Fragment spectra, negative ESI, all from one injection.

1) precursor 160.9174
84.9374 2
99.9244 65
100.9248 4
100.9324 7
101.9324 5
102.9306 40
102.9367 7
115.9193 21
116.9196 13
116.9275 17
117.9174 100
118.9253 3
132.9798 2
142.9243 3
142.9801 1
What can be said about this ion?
Likely inorganic or metal-containing ion. Estimated probability 0.80. The spectrum may be mixed. RT = 1440 s CE 21.5.

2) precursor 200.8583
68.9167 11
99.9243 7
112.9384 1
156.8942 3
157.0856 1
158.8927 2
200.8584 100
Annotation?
Likely inorganic or metal-containing ion. Estimated probability 0.80. RT = 1442 s CE 21.5.

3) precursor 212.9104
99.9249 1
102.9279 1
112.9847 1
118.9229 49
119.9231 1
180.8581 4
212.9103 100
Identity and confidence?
Likely inorganic or metal-containing ion. Estimated probability 0.80. RT = 1441 s CE 21.5.

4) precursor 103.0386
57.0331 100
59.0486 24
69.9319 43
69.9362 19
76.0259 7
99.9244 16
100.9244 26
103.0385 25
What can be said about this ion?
Losses from the precursor: CH2O2 to 57.0331. The spectrum may be mixed. RT = 1442 s CE 21.5.

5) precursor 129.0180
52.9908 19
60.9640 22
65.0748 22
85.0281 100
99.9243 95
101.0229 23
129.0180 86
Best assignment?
Likely inorganic or metal-containing ion. This scan alone may not settle the call. Estimated probability 0.78. The spectrum may be mixed. RT = 1442 s CE 21.5.

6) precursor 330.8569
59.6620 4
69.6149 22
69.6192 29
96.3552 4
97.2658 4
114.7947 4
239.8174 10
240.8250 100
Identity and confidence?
Likely inorganic or metal-containing ion. This scan alone may not settle the call. Estimated probability 0.78. RT = 1442 s CE 21.5.

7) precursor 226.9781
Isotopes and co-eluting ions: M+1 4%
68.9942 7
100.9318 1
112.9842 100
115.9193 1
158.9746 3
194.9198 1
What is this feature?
Likely inorganic or metal-containing ion. This scan alone may not settle the call. Estimated probability 0.78. RT = 1442 s CE 21.5.

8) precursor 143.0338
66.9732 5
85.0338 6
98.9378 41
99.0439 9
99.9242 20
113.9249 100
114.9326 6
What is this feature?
Likely inorganic or metal-containing ion. Estimated probability 0.80. The spectrum may be mixed. RT = 1441 s CE 21.5.

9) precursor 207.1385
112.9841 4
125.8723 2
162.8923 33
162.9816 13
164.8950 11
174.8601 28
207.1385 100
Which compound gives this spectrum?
Likely inorganic or metal-containing ion. Estimated probability 0.80. The spectrum may be mixed. RT = 1441 s CE 21.5.

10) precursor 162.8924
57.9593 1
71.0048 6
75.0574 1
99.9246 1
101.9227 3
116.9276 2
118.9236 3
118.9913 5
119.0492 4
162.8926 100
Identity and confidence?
Likely inorganic or metal-containing ion. This scan alone may not settle the call. Estimated probability 0.78. The spectrum may be mixed. RT = 1442 s CE 21.5.

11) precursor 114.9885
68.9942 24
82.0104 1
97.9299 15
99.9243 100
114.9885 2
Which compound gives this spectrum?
Likely inorganic or metal-containing ion. This scan alone may not settle the call. Estimated probability 0.78. The spectrum may be mixed. RT = 1440 s CE 21.5.

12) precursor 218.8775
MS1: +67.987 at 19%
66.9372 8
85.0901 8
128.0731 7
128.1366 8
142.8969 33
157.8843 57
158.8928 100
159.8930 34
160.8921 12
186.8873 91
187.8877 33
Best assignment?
Likely inorganic or metal-containing ion. Estimated probability 0.80. RT = 1440 s CE 21.5.

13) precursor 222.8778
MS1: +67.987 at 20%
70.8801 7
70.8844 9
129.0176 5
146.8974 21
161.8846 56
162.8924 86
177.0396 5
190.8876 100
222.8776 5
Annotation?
Likely inorganic or metal-containing ion. Estimated probability 0.80. RT = 1440 s CE 21.5.

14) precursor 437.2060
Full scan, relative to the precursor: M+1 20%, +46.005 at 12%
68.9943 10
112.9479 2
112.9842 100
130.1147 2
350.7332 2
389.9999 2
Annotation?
Best ion formula, uncertain: C23H30N2NaO5-. Another ion of the same compound would help confirm this. RT = 1440 s CE 21.5.

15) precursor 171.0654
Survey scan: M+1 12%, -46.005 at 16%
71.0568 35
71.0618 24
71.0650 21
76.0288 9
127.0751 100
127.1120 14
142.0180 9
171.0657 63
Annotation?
Losses from the precursor: CO2 to 127.0751. RT = 1441 s CE 21.5.

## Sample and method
Source: Solanum lycopersicum
Instrument: Thermo Q Exactive Plus Orbitrap
Strain: Moneymaker
Method: C30 reversed phase, negative mode
Material: roots
Treatment: control (no waterlogging)
Extract: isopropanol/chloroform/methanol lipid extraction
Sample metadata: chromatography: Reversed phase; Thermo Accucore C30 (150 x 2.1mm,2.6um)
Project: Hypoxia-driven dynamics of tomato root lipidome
